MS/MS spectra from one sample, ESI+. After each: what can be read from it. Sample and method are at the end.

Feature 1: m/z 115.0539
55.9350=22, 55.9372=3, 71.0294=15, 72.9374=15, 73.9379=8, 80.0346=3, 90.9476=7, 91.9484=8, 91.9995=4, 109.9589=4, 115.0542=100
Likely inorganic or metal-containing ion. A better scan would help confirm this. Retention time: 4.4 min.

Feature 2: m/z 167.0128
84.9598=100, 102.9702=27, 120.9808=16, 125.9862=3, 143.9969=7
Likely inorganic or metal-containing ion. Retention time: 4.5 min.

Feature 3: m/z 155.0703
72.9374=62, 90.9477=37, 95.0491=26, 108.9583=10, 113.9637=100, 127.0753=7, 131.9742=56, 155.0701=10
Composition C8H11O3+; not identified further. Much of the strong signal is not assigned to this ion. Retention time: 4.6 min.

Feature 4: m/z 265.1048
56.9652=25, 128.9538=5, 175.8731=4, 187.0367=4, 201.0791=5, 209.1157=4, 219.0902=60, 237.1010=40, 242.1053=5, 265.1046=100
Tentative composition C12H18NaO5+. A better scan would help confirm this. Much of the strong signal is not assigned to this ion. Retention time: 4.7 min.

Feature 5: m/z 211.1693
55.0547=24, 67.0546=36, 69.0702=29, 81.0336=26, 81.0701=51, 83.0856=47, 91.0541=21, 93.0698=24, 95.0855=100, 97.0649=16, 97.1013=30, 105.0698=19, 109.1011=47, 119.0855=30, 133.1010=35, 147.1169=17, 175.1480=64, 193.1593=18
Likely the lipid FA 13:1;O (C13H24O3, [M+H-H2O]+). Retention time: 4.7 min.
Peak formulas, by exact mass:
- 55.0547 C4H7+
- 67.0546 C5H7+
- 69.0702 C5H9+
- 81.0336 C5H5O+
- 81.0701 C6H9+
- 83.0856 C6H11+
- 91.0541 C7H7+
- 93.0698 C7H9+
- 95.0855 C7H11+
- 97.0649 C6H9O+
- 97.1013 C7H13+
- 105.0698 C8H9+
- 109.1011 C8H13+
- 133.1010 C10H13+ (C3H10O2 lost)
- 147.1169 C11H15+ (C2H8O2 lost)
- 175.1480 C13H19+ (2 H2O lost)
- 193.1593 C13H21O+ (H2O lost)

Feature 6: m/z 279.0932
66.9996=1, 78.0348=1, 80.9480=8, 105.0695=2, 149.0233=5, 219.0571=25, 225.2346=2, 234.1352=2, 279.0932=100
Composition C18H16OP+; not identified further. Retention time: 4.8 min.

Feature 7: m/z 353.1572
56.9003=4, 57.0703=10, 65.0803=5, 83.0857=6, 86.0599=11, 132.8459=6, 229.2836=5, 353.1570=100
Composition C16H26NaO7+; not identified further. This ion alone may not settle the call. Retention time: 4.9 min.

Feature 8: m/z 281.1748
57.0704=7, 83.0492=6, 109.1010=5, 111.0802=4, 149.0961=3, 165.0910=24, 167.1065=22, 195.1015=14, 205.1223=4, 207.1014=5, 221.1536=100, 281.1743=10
Likely formula C16H24O4 ([M+H]+, ion C16H25O4+). Retention time: 4.9 min.
Peak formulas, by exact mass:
- 57.0704 C4H9+
- 83.0492 C5H7O+
- 109.1010 C8H13+
- 165.0910 C10H13O2+
- 167.1065 C10H15O2+
- 195.1015 C11H15O3+ (C5H10O lost)
- 205.1223 C13H17O2+ (C3H8O2 lost)
- 207.1014 C12H15O3+ (C4H10O lost)
- 221.1536 C14H21O2+ (C2H4O2 lost)
- 281.1743 C16H25O4+ precursor

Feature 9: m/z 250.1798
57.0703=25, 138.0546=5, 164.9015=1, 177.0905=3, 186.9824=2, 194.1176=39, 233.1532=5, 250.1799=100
Tentatively 3,5-ditert-butyl-4-hydroxybenzamide, CC(C)(C)c1cc(C(N)=O)cc(C(C)(C)C)c1O (C15H23NO2, [M+H]+). Class: Benzene and substituted derivatives. Retention time: 5.0 min.
Peak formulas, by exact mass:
- 57.0703 C4H9+
- 138.0546 C7H8NO2+
- 177.0905 C11H13O2+ (C4H11N lost)
- 194.1176 C11H16NO2+ (C4H8 lost)
- 233.1532 C15H21O2+ (NH3 lost)
- 250.1799 C15H24NO2+ precursor
Possible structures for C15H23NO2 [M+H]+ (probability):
- 3,5-ditert-butyl-4-hydroxybenzamide, CC(C)(C)c1cc(C(N)=O)cc(C(C)(C)C)c1O (61%)
- 2,3-ditert-butyl-4-hydroxybenzamide, CC(C)(C)c1c(O)ccc(C(N)=O)c1C(C)(C)C (4%)
- not listed (35%)

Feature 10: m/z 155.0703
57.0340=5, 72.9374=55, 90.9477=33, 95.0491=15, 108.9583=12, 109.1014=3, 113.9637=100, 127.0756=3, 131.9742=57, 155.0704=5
Composition C8H11O3+; not identified further. Much of the strong signal is not assigned to this ion. Retention time: 5.0 min.

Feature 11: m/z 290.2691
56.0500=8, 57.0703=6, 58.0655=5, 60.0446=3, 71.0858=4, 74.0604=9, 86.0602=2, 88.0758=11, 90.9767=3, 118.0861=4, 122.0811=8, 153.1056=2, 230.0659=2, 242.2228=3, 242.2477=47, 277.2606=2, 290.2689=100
Likely formula C16H35NO3 ([M+H]+, ion C16H36NO3+). Class: Organonitrogen compounds. Retention time: 5.1 min.
Peak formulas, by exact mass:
- 56.0500 C3H6N+
- 57.0703 C4H9+
- 58.0655 C3H8N+
- 60.0446 C2H6NO+
- 71.0858 C5H11+
- 74.0604 C3H8NO+
- 88.0758 C4H10NO+
- 118.0861 C5H12NO2+
- 122.0811 C4H12NO3+
- 242.2477 C15H32NO+ (CH4O2 lost)
- 290.2689 C16H36NO3+ precursor
Possible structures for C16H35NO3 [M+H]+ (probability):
- N,N-bis(2-hydroxyethyl)dodecan-1-amine oxide, CCCCCCCCCCCC[N+]([O-])(CCO)CCO (49%)
- not listed (51%)

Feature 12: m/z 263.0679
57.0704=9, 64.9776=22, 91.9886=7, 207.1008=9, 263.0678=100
Composition C15H12NaO3+; not identified further. This ion alone may not settle the call. Retention time: 5.2 min.

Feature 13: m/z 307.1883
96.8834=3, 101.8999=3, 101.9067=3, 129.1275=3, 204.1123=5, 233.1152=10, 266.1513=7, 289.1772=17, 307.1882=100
Tentative composition C16H28NaO4+. A better scan would help confirm this. Retention time: 5.2 min.
Peak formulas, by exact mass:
- 129.1275 C8H17O+
- 233.1152 C12H18NaO3+ (C4H10O lost)
- 289.1772 C16H26NaO3+ (H2O lost)
- 307.1882 C16H28NaO4+ precursor

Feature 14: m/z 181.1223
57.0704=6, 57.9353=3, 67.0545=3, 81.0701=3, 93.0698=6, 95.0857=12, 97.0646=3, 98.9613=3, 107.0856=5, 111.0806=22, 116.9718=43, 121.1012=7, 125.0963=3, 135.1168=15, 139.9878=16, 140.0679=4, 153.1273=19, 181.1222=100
Composition C11H17O2+; not identified further. Retention time: 5.3 min.
Peak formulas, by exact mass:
- 57.0704 C4H9+
- 67.0545 C5H7+
- 81.0701 C6H9+
- 93.0698 C7H9+ (C4H8O2 lost)
- 95.0857 C7H11+ (C4H6O2 lost)
- 97.0646 C6H9O+ (C5H8O lost)
- 107.0856 C8H11+ (C3H6O2 lost)
- 111.0806 C7H11O+ (C4H6O lost)
- 121.1012 C9H13+ (C2H4O2 lost)
- 125.0963 C8H13O+ (C3H4O lost)
- 135.1168 C10H15+ (CH2O2 lost)
- 153.1273 C10H17O+ (CO lost)
- 181.1222 C11H17O2+ precursor

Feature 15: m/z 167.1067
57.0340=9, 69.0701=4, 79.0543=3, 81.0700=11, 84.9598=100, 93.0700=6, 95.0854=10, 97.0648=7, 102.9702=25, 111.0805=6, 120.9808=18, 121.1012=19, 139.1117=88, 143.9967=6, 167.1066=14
Composition C10H15O2+; not identified further. Much of the strong signal is not assigned to this ion. Retention time: 5.4 min.

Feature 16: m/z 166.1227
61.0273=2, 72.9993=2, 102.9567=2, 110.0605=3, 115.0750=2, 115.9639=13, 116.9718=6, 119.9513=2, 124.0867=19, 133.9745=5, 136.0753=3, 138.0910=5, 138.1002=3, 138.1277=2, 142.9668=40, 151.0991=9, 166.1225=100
Tentative composition C10H16NO+. Retention time: 5.4 min.

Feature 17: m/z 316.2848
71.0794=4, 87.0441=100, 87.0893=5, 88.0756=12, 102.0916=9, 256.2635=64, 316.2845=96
Tentatively 2-[dodecyl(2-hydroxyethyl)amino]ethyl acetate, CCCCCCCCCCCCN(CCO)CCOC(C)=O or a related isomer (C18H37NO3, [M+H]+). Retention time: 5.4 min.
Peak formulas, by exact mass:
- 87.0441 C4H7O2+
- 88.0756 C4H10NO+
- 102.0916 C5H12NO+
- 256.2635 C16H34NO+ (C2H4O2 lost)
- 316.2845 C18H38NO3+ precursor
Possible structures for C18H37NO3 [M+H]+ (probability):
- 2-[dodecyl(2-hydroxyethyl)amino]ethyl acetate, CCCCCCCCCCCCN(CCO)CCOC(C)=O (35%)
- not listed (65%)

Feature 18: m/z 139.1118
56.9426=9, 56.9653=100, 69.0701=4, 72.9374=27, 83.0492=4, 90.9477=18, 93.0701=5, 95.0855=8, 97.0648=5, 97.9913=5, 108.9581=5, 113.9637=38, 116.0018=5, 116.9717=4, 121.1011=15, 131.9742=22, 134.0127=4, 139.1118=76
Composition C9H15O+; not identified further. Much of the strong signal is not assigned to this ion. Retention time: 5.4 min.

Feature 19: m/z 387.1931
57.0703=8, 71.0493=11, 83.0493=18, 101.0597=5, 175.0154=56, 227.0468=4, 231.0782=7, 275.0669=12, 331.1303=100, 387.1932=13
Tentative composition C21H27N2O5+. Retention time: 5.5 min.

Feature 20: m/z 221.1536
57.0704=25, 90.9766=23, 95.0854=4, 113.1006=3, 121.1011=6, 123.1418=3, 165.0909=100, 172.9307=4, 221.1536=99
Likely formula C14H20O2 ([M+H]+, ion C14H21O2+). Retention time: 5.5 min.
Peak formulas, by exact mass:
- 57.0704 C4H9+
- 95.0854 C7H11+
- 121.1011 C9H13+
- 165.0909 C10H13O2+ (C4H8 lost)
- 221.1536 C14H21O2+ precursor
Possible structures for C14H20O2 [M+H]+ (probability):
- 2,6-Di-tert-butyl-1,4-benzoquinone, CC(C)(C)C1=CC(=O)C=C(C(C)(C)C)C1=O (32%)
- 2,2,5,7,8-Pentamethyl-6-chromanol, Cc1c(C)c2c(c(C)c1O)CCC(C)(C)O2 (21%)
- CC(C)(C)C1=CC(=O)C(C(C)(C)C)=CC1=O (11%)
- 3,5-Di-tert-butyl-o-benzoquinone, CC(C)(C)C1=CC(=O)C(=O)C(C(C)(C)C)=C1 (6%)
- not listed (30%)

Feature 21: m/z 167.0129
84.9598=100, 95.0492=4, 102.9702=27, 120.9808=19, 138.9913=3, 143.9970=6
Likely inorganic or metal-containing ion. Retention time: 5.8 min.

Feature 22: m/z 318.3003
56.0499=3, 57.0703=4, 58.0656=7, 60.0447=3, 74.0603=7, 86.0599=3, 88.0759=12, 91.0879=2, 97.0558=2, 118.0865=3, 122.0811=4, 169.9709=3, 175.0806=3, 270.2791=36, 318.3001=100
Tentatively N,N-bis(2-hydroxyethyl)tetradecan-1-amine oxide, CCCCCCCCCCCCCC[N+]([O-])(CCO)CCO or a related isomer (C18H39NO3, [M+H]+). Class: Organonitrogen compounds. Retention time: 5.8 min.
Peak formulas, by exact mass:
- 56.0499 C3H6N+
- 57.0703 C4H9+
- 58.0656 C3H8N+
- 60.0447 C2H6NO+
- 74.0603 C3H8NO+
- 86.0599 C4H8NO+
- 88.0759 C4H10NO+
- 118.0865 C5H12NO2+
- 122.0811 C4H12NO3+
- 270.2791 C17H36NO+ (CH4O2 lost)
- 318.3001 C18H40NO3+ precursor
Possible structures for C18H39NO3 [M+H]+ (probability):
- N,N-bis(2-hydroxyethyl)tetradecan-1-amine oxide, CCCCCCCCCCCCCC[N+]([O-])(CCO)CCO (67%)
- not listed (33%)

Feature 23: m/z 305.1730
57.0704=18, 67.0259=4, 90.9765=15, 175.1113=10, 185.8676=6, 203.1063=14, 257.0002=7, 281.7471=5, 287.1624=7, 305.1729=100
Tentative composition C16H26NaO4+. A better scan would help confirm this. Retention time: 5.9 min.
Peak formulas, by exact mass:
- 57.0704 C4H9+
- 175.1113 C12H15O+
- 203.1063 C13H15O2+
- 287.1624 C16H24NaO3+ (H2O lost)
- 305.1729 C16H26NaO4+ precursor

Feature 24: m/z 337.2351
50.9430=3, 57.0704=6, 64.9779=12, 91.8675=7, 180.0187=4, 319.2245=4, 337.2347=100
Composition C18H34NaO4+; not identified further. A better scan would help confirm this. Retention time: 6.0 min.

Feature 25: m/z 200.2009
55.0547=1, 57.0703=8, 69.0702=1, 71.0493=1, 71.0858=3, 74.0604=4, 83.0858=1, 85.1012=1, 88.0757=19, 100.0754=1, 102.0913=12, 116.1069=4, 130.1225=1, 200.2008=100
Likely Dodecanamide, CCCCCCCCCCCC(N)=O or a close isomer (C12H25NO, [M+H]+). Class: Fatty Acyls. Retention time: 6.0 min.
Peak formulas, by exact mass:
- 55.0547 C4H7+
- 57.0703 C4H9+
- 69.0702 C5H9+
- 71.0493 C4H7O+
- 71.0858 C5H11+
- 74.0604 C3H8NO+
- 85.1012 C6H13+
- 88.0757 C4H10NO+
- 100.0754 C5H10NO+
- 102.0913 C5H12NO+ (C7H14 lost)
- 116.1069 C6H14NO+ (C6H12 lost)
- 130.1225 C7H16NO+ (C5H10 lost)
- 200.2008 C12H26NO+ precursor
Possible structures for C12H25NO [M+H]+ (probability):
- Dodecanamide, CCCCCCCCCCCC(N)=O (76%)
- not listed (24%)

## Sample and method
Source given for the study: environmental samples
MS platform: Q Exactive
Study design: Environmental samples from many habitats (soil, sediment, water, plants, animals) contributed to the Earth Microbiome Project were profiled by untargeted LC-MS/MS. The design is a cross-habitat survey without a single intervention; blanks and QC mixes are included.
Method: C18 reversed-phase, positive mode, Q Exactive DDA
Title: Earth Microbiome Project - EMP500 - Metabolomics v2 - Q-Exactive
